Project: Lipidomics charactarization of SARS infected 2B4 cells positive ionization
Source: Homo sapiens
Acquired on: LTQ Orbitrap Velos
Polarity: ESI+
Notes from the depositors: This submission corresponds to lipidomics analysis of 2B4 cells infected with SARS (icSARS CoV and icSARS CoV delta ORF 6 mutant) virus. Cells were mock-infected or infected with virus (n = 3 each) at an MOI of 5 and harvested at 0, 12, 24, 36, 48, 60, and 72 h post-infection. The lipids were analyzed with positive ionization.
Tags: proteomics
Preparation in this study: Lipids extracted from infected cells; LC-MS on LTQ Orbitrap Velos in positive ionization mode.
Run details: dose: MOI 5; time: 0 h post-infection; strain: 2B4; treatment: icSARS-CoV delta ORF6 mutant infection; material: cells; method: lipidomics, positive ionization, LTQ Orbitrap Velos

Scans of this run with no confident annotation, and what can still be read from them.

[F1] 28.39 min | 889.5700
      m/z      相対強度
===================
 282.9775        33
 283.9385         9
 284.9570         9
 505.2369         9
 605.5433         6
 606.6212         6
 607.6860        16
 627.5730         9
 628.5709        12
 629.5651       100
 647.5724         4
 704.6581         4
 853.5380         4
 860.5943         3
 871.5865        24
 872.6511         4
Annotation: A weak lead: PI 38:3, C47H85O13P, [M+H]+. This scan alone may not settle the call.
Peaks: 629.5651 C38H77O6+; 505.2369 C20H42O12P+

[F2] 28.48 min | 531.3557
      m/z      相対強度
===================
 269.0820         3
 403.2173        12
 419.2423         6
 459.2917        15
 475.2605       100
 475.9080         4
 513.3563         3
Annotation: Ion formula probably C32H52O4P+. This scan alone may not settle the call. Some main peaks are unassigned, so the spectrum may be mixed.

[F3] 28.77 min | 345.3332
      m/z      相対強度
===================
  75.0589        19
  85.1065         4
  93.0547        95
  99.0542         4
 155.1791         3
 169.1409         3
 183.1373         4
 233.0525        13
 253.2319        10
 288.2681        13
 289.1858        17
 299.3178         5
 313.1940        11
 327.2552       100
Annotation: Ion formula probably C21H45O3+. Some main peaks are unassigned, so the spectrum may be mixed.

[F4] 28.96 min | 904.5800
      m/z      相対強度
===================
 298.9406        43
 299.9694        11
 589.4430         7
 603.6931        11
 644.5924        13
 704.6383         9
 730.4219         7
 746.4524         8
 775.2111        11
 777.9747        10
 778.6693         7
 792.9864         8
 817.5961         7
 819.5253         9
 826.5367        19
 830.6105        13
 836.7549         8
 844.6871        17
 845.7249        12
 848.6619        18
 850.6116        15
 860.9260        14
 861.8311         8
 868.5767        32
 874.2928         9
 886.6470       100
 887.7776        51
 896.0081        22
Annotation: Ion formula probably C47H87NO13P+. This scan alone may not settle the call. Some main peaks are unassigned, so the spectrum may be mixed.

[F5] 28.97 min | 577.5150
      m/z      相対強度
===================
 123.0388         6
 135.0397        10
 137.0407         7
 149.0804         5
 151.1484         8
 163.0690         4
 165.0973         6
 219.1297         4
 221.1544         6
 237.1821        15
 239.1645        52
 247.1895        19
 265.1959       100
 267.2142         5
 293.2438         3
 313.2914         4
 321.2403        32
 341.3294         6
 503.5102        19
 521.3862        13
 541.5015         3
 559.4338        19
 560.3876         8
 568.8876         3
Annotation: Composition C37H69O4+; not identified further. This scan alone may not settle the call.

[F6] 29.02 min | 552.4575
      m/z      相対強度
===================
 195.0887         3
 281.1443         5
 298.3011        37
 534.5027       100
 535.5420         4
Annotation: Ion formula probably C33H62NO5+. This scan alone may not settle the call.

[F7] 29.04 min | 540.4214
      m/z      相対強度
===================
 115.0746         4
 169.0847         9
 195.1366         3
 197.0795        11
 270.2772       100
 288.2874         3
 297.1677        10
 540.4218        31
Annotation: Ion formula probably C31H58NO6+. This scan alone may not settle the call.
Peaks: 540.4218 C31H58NO6+ precursor; 297.1677 C16H25O5+; 270.2772 C17H36NO+; 197.0795 C10H13O4+; 169.0847 C9H13O3+

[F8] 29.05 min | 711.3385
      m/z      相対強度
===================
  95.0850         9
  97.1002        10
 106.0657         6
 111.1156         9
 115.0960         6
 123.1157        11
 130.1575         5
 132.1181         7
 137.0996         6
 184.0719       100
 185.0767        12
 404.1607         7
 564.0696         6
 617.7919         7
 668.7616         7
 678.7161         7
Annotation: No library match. Formula: undetermined. Small ions: 130.1575 C8H20N+, 123.1157 C9H15+, 111.1156 C8H15+, 97.1002 C7H13+, 95.0850 C7H11+.

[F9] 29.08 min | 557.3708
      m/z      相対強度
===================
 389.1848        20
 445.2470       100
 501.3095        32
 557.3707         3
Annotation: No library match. Candidate ion formulas, none certain: C34H54O4P+ 0.41. Precursor loses C4H8 to 501.3095.

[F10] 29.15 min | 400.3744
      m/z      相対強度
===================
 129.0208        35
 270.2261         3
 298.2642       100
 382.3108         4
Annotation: Ion formula probably C24H50NO3+. This scan alone may not settle the call.

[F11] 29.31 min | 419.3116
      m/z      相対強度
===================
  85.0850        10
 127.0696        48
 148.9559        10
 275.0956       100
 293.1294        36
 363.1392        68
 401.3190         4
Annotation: Ion formula probably C26H43O4+. This scan alone may not settle the call. Some main peaks are unassigned, so the spectrum may be mixed.

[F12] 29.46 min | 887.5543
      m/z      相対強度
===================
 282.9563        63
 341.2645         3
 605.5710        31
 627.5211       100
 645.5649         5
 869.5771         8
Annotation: Ion C45H85NaO13P+, likely [M+Na]+ of C45H85O13P; structure open. Class: Glycerophospholipids. This scan alone may not settle the call.

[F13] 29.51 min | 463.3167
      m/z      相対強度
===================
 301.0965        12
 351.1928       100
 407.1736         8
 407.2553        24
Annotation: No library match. Candidate ion formulas, none certain: C31H43O3+ 0.67. If C31H43O3+: assigned ions: 407.2553 C27H35O3+, 351.1928 C23H27O3+. Precursor loses C4H8 to 407.2553.

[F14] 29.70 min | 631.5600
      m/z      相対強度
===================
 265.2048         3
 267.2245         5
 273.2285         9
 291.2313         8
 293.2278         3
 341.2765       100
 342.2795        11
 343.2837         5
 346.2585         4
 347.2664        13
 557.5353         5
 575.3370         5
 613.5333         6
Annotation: Composition C41H75O4+; not identified further. This scan alone may not settle the call. Some main peaks are unassigned, so the spectrum may be mixed.

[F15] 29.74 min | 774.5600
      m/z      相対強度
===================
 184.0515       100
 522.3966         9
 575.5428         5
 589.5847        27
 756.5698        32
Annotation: Probably PS O-36:2, C42H80NO9P, as [M+H]+. This scan alone may not settle the call.
